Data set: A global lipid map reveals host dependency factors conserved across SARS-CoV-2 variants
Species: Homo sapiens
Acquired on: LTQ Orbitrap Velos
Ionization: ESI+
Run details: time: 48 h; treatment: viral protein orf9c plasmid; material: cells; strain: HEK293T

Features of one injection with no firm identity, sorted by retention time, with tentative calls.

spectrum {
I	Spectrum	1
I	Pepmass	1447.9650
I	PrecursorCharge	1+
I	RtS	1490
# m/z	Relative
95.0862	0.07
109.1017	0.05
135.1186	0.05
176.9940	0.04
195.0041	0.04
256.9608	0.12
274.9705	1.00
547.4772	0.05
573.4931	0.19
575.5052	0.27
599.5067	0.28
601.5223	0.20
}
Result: Tentative composition C79H142NaO17P2+. This ion alone may not settle the call.

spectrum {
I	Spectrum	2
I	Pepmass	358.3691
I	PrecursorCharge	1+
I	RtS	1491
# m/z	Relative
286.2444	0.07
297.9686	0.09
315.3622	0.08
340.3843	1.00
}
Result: Tentative composition C22H48NO2+. Some main peaks are unassigned, so the spectrum may be mixed.

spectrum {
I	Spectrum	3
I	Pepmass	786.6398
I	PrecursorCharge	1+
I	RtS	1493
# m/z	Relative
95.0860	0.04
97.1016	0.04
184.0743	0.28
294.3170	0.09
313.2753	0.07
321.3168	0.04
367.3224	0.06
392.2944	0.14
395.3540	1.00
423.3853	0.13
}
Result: A weak lead: PE O-40:2, C45H88NO7P, [M+H]+. Estimated probability 0.55.
Peak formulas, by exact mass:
  423.3853 = C27H51O3+
  395.3540 = C25H47O3+
  392.2944 = C20H43NO4P+
  367.3224 = C23H43O3+
  321.3168 = C22H41O+
  313.2753 = C19H37O3+
  294.3170 = C20H40N+
  184.0743 = C5H15NO4P+
  97.1016 = C7H13+
  95.0860 = C7H11+

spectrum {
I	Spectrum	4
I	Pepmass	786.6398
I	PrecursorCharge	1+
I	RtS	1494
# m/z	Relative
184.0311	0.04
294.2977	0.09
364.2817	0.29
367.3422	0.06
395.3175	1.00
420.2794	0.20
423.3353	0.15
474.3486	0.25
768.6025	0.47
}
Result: Tentative composition C45H89NO7P+. A better scan would help confirm this. Estimated probability 0.75.
Peak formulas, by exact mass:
  423.3353 = C25H45NO4+•
  420.2794 = C25H41O3P+•
  395.3175 = C24H43O4+

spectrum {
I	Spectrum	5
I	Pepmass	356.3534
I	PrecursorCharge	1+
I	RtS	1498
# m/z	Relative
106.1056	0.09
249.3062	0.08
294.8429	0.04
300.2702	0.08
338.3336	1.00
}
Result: Tentative composition C22H46NO2+. Some main peaks are unassigned, so the spectrum may be mixed.

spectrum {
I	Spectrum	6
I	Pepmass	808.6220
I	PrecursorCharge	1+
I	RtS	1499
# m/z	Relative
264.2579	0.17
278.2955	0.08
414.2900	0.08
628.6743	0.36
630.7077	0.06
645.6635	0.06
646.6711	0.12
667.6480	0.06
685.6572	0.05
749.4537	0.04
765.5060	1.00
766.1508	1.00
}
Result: Tentative composition C47H87NO7P+. A better scan would help confirm this. Some main peaks are unassigned, so the spectrum may be mixed.

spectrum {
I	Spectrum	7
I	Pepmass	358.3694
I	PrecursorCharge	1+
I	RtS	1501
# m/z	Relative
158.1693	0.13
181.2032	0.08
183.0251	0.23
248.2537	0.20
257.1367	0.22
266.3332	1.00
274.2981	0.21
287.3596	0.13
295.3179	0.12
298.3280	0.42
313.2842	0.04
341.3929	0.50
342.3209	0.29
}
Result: Tentative composition C22H48NO2+. Some main peaks are unassigned, so the spectrum may be mixed.

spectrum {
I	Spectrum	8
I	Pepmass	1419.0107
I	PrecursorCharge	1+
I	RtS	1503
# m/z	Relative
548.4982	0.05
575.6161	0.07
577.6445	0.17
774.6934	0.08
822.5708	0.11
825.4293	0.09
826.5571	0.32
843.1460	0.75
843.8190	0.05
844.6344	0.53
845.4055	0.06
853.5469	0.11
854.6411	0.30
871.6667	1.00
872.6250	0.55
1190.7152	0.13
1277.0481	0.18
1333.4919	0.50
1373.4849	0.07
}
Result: Tentative composition C77H146NO17P2+. Some main peaks are unassigned, so the spectrum may be mixed.
